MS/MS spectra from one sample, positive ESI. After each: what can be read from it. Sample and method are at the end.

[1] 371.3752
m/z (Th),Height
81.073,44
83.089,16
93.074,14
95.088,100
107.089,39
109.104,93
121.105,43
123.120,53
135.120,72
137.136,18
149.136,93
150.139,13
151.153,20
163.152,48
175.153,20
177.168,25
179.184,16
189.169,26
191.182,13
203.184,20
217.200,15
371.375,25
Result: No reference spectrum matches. Formula: undetermined. Elutes at 10.5 min.

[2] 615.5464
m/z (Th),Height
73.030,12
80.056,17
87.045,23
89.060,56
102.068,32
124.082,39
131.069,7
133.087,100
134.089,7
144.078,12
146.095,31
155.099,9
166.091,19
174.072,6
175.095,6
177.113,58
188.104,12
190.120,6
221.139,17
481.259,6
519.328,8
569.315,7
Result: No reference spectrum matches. Formula: undetermined. Fragments with one fitting formula: 133.087 C6H13O3+, 89.060 C4H9O2+, 87.045 C4H7O2+. Commonly read as 133.087 (polyethylene glycol unit), 89.060 (polyethylene glycol unit), though other structures fit. Elutes at 5.0 min.

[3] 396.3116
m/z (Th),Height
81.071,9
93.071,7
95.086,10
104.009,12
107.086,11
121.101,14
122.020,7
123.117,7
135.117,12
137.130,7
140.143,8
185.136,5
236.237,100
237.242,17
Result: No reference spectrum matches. Formula: undetermined. Fragments with one fitting formula: 140.143 C9H18N+, 135.117 C10H15+, 123.117 C9H15+, 121.101 C9H13+, 107.086 C8H11+, 95.086 C7H11+, 93.071 C7H9+, 81.071 C6H9+. Elutes at 5.8 min.

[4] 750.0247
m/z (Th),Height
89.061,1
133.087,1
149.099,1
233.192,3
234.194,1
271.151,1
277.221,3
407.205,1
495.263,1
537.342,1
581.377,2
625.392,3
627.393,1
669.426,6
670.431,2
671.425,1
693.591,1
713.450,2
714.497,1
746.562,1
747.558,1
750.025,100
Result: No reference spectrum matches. Formula: undetermined. Fragments with one fitting formula: 133.087 C6H13O3+. Commonly read as 133.087 (polyethylene glycol unit), though other structures fit. Elutes at 11.8 min.

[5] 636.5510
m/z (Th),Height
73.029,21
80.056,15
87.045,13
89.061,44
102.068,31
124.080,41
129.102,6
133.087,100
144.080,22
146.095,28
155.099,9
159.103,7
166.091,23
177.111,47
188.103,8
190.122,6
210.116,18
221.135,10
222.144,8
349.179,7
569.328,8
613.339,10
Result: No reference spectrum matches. Formula: undetermined. Fragments with one fitting formula: 159.103 C8H15O3+, 133.087 C6H13O3+, 89.061 C4H9O2+, 87.045 C4H7O2+, 73.029 C3H5O2+. Commonly read as 133.087 (polyethylene glycol unit), 89.061 (polyethylene glycol unit), though other structures fit. Elutes at 5.1 min.

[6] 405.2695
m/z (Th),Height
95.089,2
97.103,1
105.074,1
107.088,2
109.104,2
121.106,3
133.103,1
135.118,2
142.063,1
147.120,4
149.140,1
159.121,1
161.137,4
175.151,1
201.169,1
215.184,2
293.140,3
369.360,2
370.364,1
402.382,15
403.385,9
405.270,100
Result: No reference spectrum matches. Formula: undetermined. Fragments with one fitting formula: 149.140 C5H17N4O+, 135.118 C10H15+. Elutes at 10.1 min.

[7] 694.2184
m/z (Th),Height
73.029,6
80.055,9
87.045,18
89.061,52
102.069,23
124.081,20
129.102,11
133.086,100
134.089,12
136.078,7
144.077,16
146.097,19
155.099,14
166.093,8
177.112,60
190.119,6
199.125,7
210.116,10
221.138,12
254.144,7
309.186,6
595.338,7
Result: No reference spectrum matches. Formula: undetermined. Fragments with one fitting formula: 146.097 C10H12N+, 89.061 C4H9O2+, 73.029 C3H5O2+. Commonly read as 89.061 (polyethylene glycol unit), though other structures fit. Elutes at 5.0 min.

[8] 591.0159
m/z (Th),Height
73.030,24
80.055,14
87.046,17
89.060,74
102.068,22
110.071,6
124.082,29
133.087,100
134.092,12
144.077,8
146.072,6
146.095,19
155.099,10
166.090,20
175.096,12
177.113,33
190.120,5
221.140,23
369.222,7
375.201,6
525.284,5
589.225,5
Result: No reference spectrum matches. Formula: undetermined. Fragments with one fitting formula: 146.072 C8H8N3+, 133.087 C6H13O3+, 89.060 C4H9O2+. Commonly read as 133.087 (polyethylene glycol unit), 89.060 (polyethylene glycol unit), though other structures fit. Elutes at 5.0 min.

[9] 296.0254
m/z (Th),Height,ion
180.080,3,
214.042,100,C13H9ClN+ (loss of CH3ClO2)
215.050,79,C13H10ClN+•
216.043,27,
217.048,10,
Result: [M+H]+ of C14H11Cl2NO2, probably Diclofenac, O=C(O)Cc1ccccc1Nc1c(Cl)cccc1Cl. Class: Benzene and substituted derivatives. Estimated probability 0.89. Elutes at 5.7 min.
Candidates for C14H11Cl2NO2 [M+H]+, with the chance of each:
Diclofenac, O=C(O)Cc1ccccc1Nc1c(Cl)cccc1Cl 89%
2-[3-amino-2-(2,6-dichlorophenyl)phenyl]acetic acid, Nc1cccc(CC(=O)O)c1-c1c(Cl)cccc1Cl 5%
none of these 6%

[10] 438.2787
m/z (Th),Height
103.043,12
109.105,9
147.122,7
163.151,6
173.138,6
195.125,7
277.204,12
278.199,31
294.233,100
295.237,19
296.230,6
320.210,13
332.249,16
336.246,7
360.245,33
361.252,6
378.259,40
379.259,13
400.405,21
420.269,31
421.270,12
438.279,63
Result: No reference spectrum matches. Candidate ion formulas, none certain: C23H40N3O3S+ 0.25. Mass differences fit H2O to 420.269, C2H4O2 to 378.259. Elutes at 8.2 min.

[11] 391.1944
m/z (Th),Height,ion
145.102,2,
165.070,15,C13H9+
166.078,41,C13H10+•
167.082,5,
193.077,3,
199.149,1,
201.047,100,C13H10Cl+ (loss of C12H18N2)
202.051,13,
203.044,27,
204.048,2,
309.259,3,
355.264,2,
Result: [M+H]+ of C25H27ClN2, probably Meclizine, Cc1cccc(CN2CCN(C(c3ccccc3)c3ccc(Cl)cc3)CC2)c1. Class: Benzene and substituted derivatives. Estimated probability 0.89. Elutes at 5.6 min.
Candidates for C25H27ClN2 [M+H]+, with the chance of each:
Meclizine, Cc1cccc(CN2CCN(C(c3ccccc3)c3ccc(Cl)cc3)CC2)c1 89%
Cc1ccccc1CN1CCN(C(c2ccccc2)c2ccc(Cl)cc2)CC1 3%
none of these 8%

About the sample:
Species: Homo sapiens
MS platform: maXis
Preparation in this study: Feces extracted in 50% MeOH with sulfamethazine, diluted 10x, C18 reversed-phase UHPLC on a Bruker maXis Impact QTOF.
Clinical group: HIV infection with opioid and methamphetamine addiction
Treatment: with buffer
Extract: 50% methanol
Method: C18 RP-UHPLC, Bruker maXis Impact
Material: feces
Study: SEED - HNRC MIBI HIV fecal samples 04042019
